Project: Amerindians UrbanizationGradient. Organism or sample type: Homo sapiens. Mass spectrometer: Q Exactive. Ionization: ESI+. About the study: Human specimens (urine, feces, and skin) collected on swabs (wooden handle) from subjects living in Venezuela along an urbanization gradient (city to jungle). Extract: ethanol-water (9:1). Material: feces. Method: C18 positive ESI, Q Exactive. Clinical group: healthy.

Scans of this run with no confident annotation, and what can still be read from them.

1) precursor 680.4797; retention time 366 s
- strong: 57.070 [C4H9+], 59.050 [C3H7O+], 71.086 [C5H11+], 81.070 [C6H9+], 83.086 [C6H11+], 93.070 [C7H9+], 95.086 [C7H11+], 109.101 [C8H13+], 133.101, 327.078 [C18H16O4P+], 383.140 [C22H24O4P+], 439.204 [C26H32O4P+], 495.266 [C30H40O4P+], 496.271, 551.329 [C34H48O4P+], 607.392 [C38H56O4P+], 663.455 [C42H64O4P+]
- weak: 60.045, 67.055 [C5H7+], 97.101 [C7H13+], 107.086 [C8H11+], 119.086 [C9H11+], 123.117 [C9H15+], 135.117, 147.117 [C11H15+], 165.092, 552.329, 608.394
Best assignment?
Tentative composition C42H67NO4P+. This spectrum alone may not be enough to confirm it. (p = 0.61).
Candidates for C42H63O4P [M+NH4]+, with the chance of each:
Tris(2,4-di-tert-butylphenyl)phosphate, CC(C)(C)c1ccc(OP(=O)(Oc2ccc(C(C)(C)C)cc2C(C)(C)C)Oc2ccc(C(C)(C)C)cc2C(C)(C)C)c(C(C)(C)C)c1: 0.43
none of these: 0.57

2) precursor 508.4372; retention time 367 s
- strong: 57.070 [C4H9+], 69.070 [C5H9+], 71.086 [C5H11+], 81.070 [C6H9+], 83.086 [C6H11+], 85.101 [C6H13+], 95.086 [C7H11+], 97.101 [C7H13+], 109.065 [C7H9O+], 109.101 [C8H13+], 125.060 [C7H9O2+], 127.075 [C7H11O2+], 139.075 [C8H11O2+], 161.096 [C11H13O+], 177.091 [C11H13O2+], 189.091 [C12H13O2+], 319.299 [C22H39O+], 347.332 [C24H43O+], 417.373 [C28H49O2+], 445.368 [C29H49O3+], 463.379 [C29H51O4+], 464.382
- weak: 85.029 [C4H5O2+], 111.117 [C8H15+], 123.080 [C8H11O+], 167.071 [C9H11O3+], 207.101 [C12H15O3+], 446.371
Which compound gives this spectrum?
The ion is C31H58NO4+. A better scan would help confirm this. (p = 0.95)

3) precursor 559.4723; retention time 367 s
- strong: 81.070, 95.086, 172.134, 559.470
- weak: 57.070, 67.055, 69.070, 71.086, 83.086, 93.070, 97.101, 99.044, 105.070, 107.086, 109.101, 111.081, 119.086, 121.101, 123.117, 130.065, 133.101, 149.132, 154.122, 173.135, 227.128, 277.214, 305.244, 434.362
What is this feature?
Fragments with one fitting formula: 149.132 C11H17+, 130.065 C9H8N+, 123.117 C9H15+, 119.086 C9H11+, 109.101 C8H13+, 107.086 C8H11+, 105.070 C8H9+, 97.101 C7H13+, 95.086 C7H11+, 93.070 C7H9+, 83.086 C6H11+, 81.070 C6H9+, 71.086 C5H11+, 69.070 C5H9+, 67.055 C5H7+, 57.070 C4H9+.

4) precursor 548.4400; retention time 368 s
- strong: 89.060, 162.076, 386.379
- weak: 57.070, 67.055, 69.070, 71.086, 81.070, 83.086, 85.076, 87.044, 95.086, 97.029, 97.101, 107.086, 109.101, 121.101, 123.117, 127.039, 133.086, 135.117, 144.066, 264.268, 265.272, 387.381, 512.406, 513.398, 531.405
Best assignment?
Fragments with one fitting formula: 144.066 C6H10NO3+, 97.101 C7H13+, 95.086 C7H11+, 89.060 C4H9O2+, 81.070 C6H9+, 71.086 C5H11+, 57.070 C4H9+.

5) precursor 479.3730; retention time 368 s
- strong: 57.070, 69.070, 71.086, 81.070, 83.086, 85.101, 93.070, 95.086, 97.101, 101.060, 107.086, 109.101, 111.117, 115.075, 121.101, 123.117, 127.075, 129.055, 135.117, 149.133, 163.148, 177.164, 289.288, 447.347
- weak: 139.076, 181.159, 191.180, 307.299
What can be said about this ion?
Tentative formulas, best first: C29H51O5+ (score 0.83, explains 100%). If right, neutral C29H50O5, [M+H]+. Under C29H51O5+: fragment formulas: 447.347 C28H47O4+, 307.299 C21H39O+, 289.288 C21H37+, 191.180 C14H23+, 181.159 C12H21O+, 177.164 C13H21+, 163.148 C12H19+, 149.133 C11H17+, 139.076 C8H11O2+, 129.055 C6H9O3+, 127.075 C7H11O2+, 123.117 C9H15+, 115.075 C6H11O2+, 111.117 C8H15+, 109.101 C8H13+, 107.086 C8H11+, 101.060 C5H9O2+, 97.101 C7H13+, 95.086 C7H11+, 93.070 C7H9+, 85.101 C6H13+, 83.086 C6H11+, 81.070 C6H9+, 71.086 C5H11+, 69.070 C5H9+, 57.070 C4H9+. Precursor loses CH4O to 447.347.

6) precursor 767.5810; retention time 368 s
- strong: 59.050 [C3H7O+], 339.268 [C24H35O+], 357.279 [C24H37O2+]
- weak: 57.034, 81.070 [C6H9+], 95.086 [C7H11+], 107.086 [C8H11+], 109.101 [C8H13+], 119.085, 121.101, 133.102, 135.117, 147.117 [C11H15+], 149.133 [C11H17+], 161.133 [C12H17+], 175.148 [C13H19+], 184.074, 195.138 [C12H19O2+], 201.164, 215.180 [C16H23+], 221.153 [C14H21O2+], 229.195, 243.210, 247.169 [C16H23O2+], 261.185 [C17H25O2+], 275.200, 321.257 [C24H33+], 358.283
Best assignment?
[M+H]+ of C48H78O7; a weak lead is CC(CCC(=O)OC1CCC2(C)C(CCC3C2CC(O)C2(C)C(C(C)CCC(=O)O)CCC32)C1)C1CCC2C3CCC4CC(O)CCC4(C)C3CC(O)C12C or something close to it. Likely class: Steroids and steroid derivatives. (p = 0.51)

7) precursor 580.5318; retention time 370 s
- strong: 55.055 [C4H7+], 57.070 [C4H9+], 67.055 [C5H7+], 69.070 [C5H9+], 71.086 [C5H11+], 81.070 [C6H9+], 83.086 [C6H11+], 93.070 [C7H9+], 95.086 [C7H11+], 97.101 [C7H13+], 107.086 [C8H11+], 109.101 [C8H13+], 111.117 [C8H15+], 119.086 [C9H11+], 121.101, 123.117 [C9H15+], 125.133 [C9H17+], 133.101, 135.117, 147.117 [C11H15+], 149.133 [C11H17+], 161.132 [C12H17+], 163.148 [C12H19+], 175.148 [C13H19+], 245.226 [C18H29+], 263.237 [C18H31O+], 264.268 [C18H34N+], 265.250
Best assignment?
Tentative composition C36H70NO4+. (p = 0.74)

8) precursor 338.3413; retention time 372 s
- strong: 55.055 [C4H7+], 57.070 [C4H9+], 67.055 [C5H7+], 69.070 [C5H9+], 71.086 [C5H11+], 81.070 [C6H9+], 83.086 [C6H11+], 85.101 [C6H13+], 93.070 [C7H9+], 95.086 [C7H11+], 97.065 [C6H9O+], 97.101 [C7H13+], 100.076 [C5H10NO+], 107.086 [C8H11+], 109.101 [C8H13+], 111.080 [C7H11O+], 111.117 [C8H15+], 114.091 [C6H12NO+], 121.101, 123.117 [C9H15+], 125.096, 128.107 [C7H14NO+], 135.117, 149.133 [C11H17+], 163.148 [C12H19+], 303.304 [C22H39+], 321.315 [C22H41O+], 338.342 [C22H44NO+ precursor]
Identity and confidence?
Ion C22H44NO+, likely [M+H]+ of C22H43NO; structure open. Likely class: Fatty Acyls. (p = 0.95)

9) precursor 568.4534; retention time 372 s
- strong: 60.045, 81.070 [C6H9+], 95.085 [C7H11+], 107.086 [C8H11+], 109.101 [C8H13+], 119.086 [C9H11+], 125.096, 133.101, 139.112 [C9H15O+], 145.101 [C11H13+], 149.096 [C10H13O+], 151.112 [C10H15O+], 153.091 [C9H13O2+], 167.107 [C10H15O2+], 177.091 [C11H13O2+], 183.102 [C10H15O3+], 195.102 [C11H15O3+], 213.112 [C11H17O4+], 242.248 [C15H32NO+], 259.169 [C17H23O2+], 266.284 [C18H36N+], 277.179 [C17H25O3+], 284.294 [C18H38NO+], 285.299, 295.190 [C17H27O4+], 508.509, 549.543, 550.534
What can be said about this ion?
Tentative composition C33H62NO6+. A better scan would help confirm this. (p = 0.85)

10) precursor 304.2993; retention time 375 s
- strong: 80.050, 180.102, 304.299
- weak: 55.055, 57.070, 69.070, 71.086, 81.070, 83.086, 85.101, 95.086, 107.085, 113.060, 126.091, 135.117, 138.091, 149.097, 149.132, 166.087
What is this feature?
[M]+ of C21H38N; a weak lead is Cetylpyridinium, CCCCCCCCCCCCCCCC[n+]1ccccc1 or something close to it.

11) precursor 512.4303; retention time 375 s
- strong: 55.055 [C4H7+], 85.065 [C5H9O+], 99.044 [C5H7O2+], 101.060 [C5H9O2+], 105.070 [C8H9+], 113.060 [C6H9O2+], 129.055 [C6H9O3+], 133.101, 147.117 [C11H15+], 151.112 [C10H15O+], 157.101 [C12H13+], 165.127 [C11H17O+], 175.112 [C12H15O+], 193.122 [C12H17O2+], 211.133 [C12H19O3+]
- weak: 67.055 [C5H7+], 71.050, 79.054, 81.070 [C6H9+], 83.049 [C5H7O+], 83.086 [C6H11+], 93.070 [C7H9+], 95.086 [C7H11+], 107.085, 119.085 [C9H11+], 125.060 [C7H9O2+], 131.070, 447.348
Which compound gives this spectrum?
Ion C30H58NO5+, likely [M+NH4]+ of C30H54O5; structure open. (p = 0.78)

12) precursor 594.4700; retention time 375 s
- strong: 59.050 [C3H7O+], 67.055 [C5H7+], 69.070 [C5H9+], 81.070 [C6H9+], 93.070 [C7H9+], 95.086 [C7H11+], 97.101 [C7H13+], 107.085 [C8H11+], 109.101 [C8H13+], 121.101, 133.101, 153.091 [C9H13O2+], 165.091 [C10H13O2+], 167.106 [C10H15O2+], 180.102 [C10H14NO2+], 183.102 [C10H15O3+], 195.102 [C11H15O3+], 213.111 [C11H17O4+], 252.269 [C17H34N+], 264.268 [C18H34N+], 270.280 [C17H36NO+], 277.180 [C17H25O3+], 282.279 [C18H36NO+], 295.189 [C17H27O4+], 303.169, 310.309 [C20H40NO+], 534.525, 576.472
Which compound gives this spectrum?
Tentative composition C35H64NO6+. A better scan would help confirm this. (p = 0.82)

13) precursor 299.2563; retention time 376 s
- strong: 55.055 [C4H7+], 57.034 [C3H5O+], 57.070 [C4H9+], 67.055 [C5H7+], 69.070 [C5H9+], 71.086 [C5H11+], 81.070 [C6H9+], 83.086 [C6H11+], 85.101 [C6H13+], 89.060, 93.070 [C7H9+], 95.086 [C7H11+], 97.101 [C7H13+], 107.086 [C8H11+], 109.101 [C8H13+], 111.117 [C8H15+], 119.086 [C9H11+], 121.101, 123.117 [C9H15+], 133.086, 133.101, 141.127 [C9H17O+], 149.132 [C11H17+], 161.132 [C12H17+], 245.226 [C18H29+], 263.237 [C18H31O+], 299.257 [C18H35O3+ precursor]
- weak: 137.133 [C10H17+]
Identity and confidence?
Ion C18H35O3+, likely [M+H]+ of C18H34O3; structure open. (p = 0.82).
Candidates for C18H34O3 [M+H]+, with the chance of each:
9-Oxooctadecanoic acid, CCCCCCCCCC(=O)CCCCCCCC(=O)O: 0.46
10-Oxooctadecanoic acid, CCCCCCCCC(=O)CCCCCCCCC(=O)O: 0.05
FA 18:1+1O, CCCCCCCCC1OC1CCCCCCCC(=O)O: 0.04
none of these: 0.45

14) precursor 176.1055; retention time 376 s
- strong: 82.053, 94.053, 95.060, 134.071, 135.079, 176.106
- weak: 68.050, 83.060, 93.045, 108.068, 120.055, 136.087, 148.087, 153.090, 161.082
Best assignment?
Fragments with one fitting formula: 68.050 C4H6N+.

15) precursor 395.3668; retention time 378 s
- strong: 57.070 [C4H9+], 69.070 [C5H9+], 71.086 [C5H11+], 81.070 [C6H9+], 83.086 [C6H11+], 85.101 [C6H13+], 93.070 [C7H9+], 95.086 [C7H11+], 97.102 [C7H13+], 105.070 [C8H9+], 107.086 [C8H11+], 109.101 [C8H13+], 121.101, 123.117 [C9H15+], 131.086 [C10H11+], 133.101, 145.101 [C11H13+], 147.117 [C11H15+], 157.101 [C12H13+], 159.117 [C12H15+], 161.132 [C12H17+], 173.133 [C13H17+], 395.367 [C29H47+ precursor]
- weak: 57.034, 67.055 [C5H7+], 119.085 [C9H11+], 135.117, 199.148 [C15H19+]
Identity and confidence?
Ion C29H47+, likely [M+H-2H2O]+ of C29H50O2; structure open. (p = 0.86)

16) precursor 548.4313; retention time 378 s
- strong: 87.044 [C4H7O2+], 95.086 [C7H11+], 144.066 [C6H10NO3+], 162.076 [C6H12NO4+], 386.378 [C27H48N+]
- weak: 59.050 [C3H7O+], 69.070, 81.070 [C6H9+], 83.086 [C6H11+], 84.045, 97.028 [C5H5O2+], 97.101 [C7H13+], 107.086, 109.065, 109.101 [C8H13+], 111.117, 121.101, 123.117, 126.055, 127.039, 133.102, 135.117, 161.133, 264.268 [C18H34N+], 265.272, 387.381, 495.382, 531.403 [C33H55O5+]
Which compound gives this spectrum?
Tentative composition C33H58NO5+. (p = 0.78)

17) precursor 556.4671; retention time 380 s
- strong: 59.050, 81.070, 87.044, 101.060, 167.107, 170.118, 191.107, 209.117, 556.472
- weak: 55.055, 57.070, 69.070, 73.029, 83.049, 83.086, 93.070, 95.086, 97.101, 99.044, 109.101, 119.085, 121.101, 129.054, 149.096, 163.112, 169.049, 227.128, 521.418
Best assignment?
Tentative formulas, best first: C31H62N3O5+ (score 0.15, explains 100%). Fragments with one fitting formula: 109.101 C8H13+, 95.086 C7H11+, 87.044 C4H7O2+, 83.086 C6H11+, 81.070 C6H9+, 73.029 C3H5O2+, 69.070 C5H9+, 59.050 C3H7O+, 57.070 C4H9+, 55.055 C4H7+.

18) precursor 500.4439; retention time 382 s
- strong: 95.049 [C6H7O+], 111.080 [C7H11O+], 153.091 [C9H13O2+], 424.392 [C30H50N+], 442.404 [C30H52NO+], 443.407, 500.447 [C33H58NO2+ precursor]
- weak: 57.070, 59.050 [C3H7O+], 60.045, 69.070, 81.070 [C6H9+], 87.044 [C4H7O2+], 93.070 [C7H9+], 94.065, 95.086 [C7H11+], 97.101, 107.085, 109.101, 113.060, 114.092 [C6H12NO+], 121.101, 135.081, 135.117, 210.222 [C14H28N+], 228.233, 425.384, 482.456
What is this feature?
Ion C33H58NO2+, likely [M+H]+ of C33H57NO2; structure open. (p = 0.78)

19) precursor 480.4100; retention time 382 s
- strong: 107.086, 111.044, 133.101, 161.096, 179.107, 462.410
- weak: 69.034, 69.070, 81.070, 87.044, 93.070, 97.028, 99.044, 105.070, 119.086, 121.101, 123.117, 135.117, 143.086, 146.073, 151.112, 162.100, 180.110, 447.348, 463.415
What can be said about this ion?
Fragments with one fitting formula: 151.112 C10H15O+, 107.086 C8H11+, 105.070 C8H9+, 93.070 C7H9+, 81.070 C6H9+.
